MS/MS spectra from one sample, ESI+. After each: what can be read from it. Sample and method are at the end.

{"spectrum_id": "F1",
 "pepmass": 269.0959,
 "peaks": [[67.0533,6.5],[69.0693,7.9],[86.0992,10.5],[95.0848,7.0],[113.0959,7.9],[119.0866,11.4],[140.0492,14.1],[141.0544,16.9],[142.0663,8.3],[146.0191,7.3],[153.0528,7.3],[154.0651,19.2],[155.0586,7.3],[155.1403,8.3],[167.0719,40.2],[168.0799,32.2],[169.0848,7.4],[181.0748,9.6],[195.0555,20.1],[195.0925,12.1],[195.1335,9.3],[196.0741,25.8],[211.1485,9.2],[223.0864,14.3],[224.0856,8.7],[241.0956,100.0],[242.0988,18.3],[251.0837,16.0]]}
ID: Ion formula probably C15H13N2O3+. tR 375 s.
Annotated peaks: 241.0956 C14H13N2O2+ (CO lost); 223.0864 C14H11N2O+ (CH2O2 lost); 196.0741 C13H10NO+ (C2H3NO2 lost); 195.0925 C13H11N2+ (C2H2O3 lost); 195.0555 C12H7N2O+ (C3H6O2 lost); 181.0748 C12H9N2+ (C3H4O3 lost); 168.0799 C12H10N+ (C3H3NO3 lost); 167.0719 C12H9N+•; 154.0651 C11H8N+ (C4H5NO3 lost); 141.0544 C7H9O3+ (C8H4N2 lost); 140.0492 C10H6N+ (C5H7NO3 lost); 67.0533 C5H7+

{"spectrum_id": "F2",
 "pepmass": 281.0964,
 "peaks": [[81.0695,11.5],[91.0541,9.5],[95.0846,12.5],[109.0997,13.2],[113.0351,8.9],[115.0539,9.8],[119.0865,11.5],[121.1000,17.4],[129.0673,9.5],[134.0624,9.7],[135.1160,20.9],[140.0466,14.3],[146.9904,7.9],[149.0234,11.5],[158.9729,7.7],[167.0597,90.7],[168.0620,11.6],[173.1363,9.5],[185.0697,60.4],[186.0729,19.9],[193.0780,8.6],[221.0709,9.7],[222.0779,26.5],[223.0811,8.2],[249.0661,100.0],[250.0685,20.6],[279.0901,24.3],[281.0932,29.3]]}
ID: Mass differences fit CH4O to 249.0661. Fragments with one fitting formula: 135.1160 C10H15+, 115.0539 C9H7+, 95.0846 C7H11+, 91.0541 C7H7+, 81.0695 C6H9+. No formula scored well. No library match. tR 377 s.

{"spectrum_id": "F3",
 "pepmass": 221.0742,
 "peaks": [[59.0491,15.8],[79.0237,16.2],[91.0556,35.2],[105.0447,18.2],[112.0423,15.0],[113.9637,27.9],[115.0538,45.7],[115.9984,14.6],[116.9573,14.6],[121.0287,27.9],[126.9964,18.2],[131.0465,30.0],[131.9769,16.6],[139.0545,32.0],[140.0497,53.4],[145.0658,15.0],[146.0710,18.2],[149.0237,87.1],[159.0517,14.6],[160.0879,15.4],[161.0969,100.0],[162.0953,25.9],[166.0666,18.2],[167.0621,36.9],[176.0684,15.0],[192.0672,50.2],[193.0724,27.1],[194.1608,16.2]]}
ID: Fragments with one fitting formula: 115.0538 C9H7+. No formula scored well. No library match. tR 379 s.

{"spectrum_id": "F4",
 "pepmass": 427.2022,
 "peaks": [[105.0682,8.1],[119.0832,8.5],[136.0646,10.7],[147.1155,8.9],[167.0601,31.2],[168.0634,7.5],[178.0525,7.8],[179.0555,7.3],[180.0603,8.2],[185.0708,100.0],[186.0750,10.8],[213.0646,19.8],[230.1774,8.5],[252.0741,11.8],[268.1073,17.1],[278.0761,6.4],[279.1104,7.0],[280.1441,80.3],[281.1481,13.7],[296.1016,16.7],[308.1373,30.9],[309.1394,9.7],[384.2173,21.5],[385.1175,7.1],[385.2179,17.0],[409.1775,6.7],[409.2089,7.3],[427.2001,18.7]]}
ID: No formula scored well. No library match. tR 382 s.

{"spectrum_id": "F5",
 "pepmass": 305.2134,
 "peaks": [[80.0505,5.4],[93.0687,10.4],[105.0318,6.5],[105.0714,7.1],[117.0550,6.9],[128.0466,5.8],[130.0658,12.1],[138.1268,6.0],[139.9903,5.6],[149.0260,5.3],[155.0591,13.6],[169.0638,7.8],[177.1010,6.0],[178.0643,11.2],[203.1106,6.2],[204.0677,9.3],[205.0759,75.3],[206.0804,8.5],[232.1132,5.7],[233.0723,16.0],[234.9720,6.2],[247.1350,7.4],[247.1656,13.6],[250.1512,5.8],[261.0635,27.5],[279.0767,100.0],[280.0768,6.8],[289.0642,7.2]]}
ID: Ion formula probably C19H29O3+. A better scan would help confirm this. Much of the strong signal is not assigned to this ion. tR 383 s.

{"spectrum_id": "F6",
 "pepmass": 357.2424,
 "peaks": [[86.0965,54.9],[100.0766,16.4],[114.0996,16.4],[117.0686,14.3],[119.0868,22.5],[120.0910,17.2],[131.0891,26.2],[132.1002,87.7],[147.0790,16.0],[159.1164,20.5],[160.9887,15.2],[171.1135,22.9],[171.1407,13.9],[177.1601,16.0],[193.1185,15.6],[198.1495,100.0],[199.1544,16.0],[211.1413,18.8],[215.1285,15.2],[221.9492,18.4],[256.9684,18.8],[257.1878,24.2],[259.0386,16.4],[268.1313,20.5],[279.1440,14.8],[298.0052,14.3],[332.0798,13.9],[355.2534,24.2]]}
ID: Ion formula probably C18H33N2O5+. This spectrum alone may not be enough to confirm it. tR 387 s.

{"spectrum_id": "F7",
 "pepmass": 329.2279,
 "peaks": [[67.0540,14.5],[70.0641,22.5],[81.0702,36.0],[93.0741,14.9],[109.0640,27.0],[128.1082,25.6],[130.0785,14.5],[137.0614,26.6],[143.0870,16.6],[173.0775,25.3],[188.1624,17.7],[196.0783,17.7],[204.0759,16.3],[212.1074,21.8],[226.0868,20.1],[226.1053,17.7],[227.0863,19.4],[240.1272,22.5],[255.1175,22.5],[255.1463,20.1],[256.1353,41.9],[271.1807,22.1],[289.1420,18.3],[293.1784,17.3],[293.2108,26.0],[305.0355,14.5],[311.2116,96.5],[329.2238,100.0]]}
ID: Fragments with one fitting formula: 81.0702 C6H9+, 70.0641 C4H8N+, 67.0540 C5H7+. No formula scored well. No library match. tR 388 s.

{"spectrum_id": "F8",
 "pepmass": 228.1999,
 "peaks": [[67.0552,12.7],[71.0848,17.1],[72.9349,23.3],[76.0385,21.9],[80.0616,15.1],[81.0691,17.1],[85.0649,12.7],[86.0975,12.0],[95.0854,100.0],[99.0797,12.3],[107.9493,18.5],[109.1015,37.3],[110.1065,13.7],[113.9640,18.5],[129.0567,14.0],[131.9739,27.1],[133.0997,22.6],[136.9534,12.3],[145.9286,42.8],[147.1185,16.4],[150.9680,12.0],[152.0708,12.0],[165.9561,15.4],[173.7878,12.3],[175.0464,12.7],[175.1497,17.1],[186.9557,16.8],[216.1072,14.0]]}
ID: No formula scored well. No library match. tR 391 s.

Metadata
Mass spectrometer: Xevo G2 Q-Tof
Sample: run type: medium control
Dataset: Stachybotrys at
Tags: spirolactans
Repository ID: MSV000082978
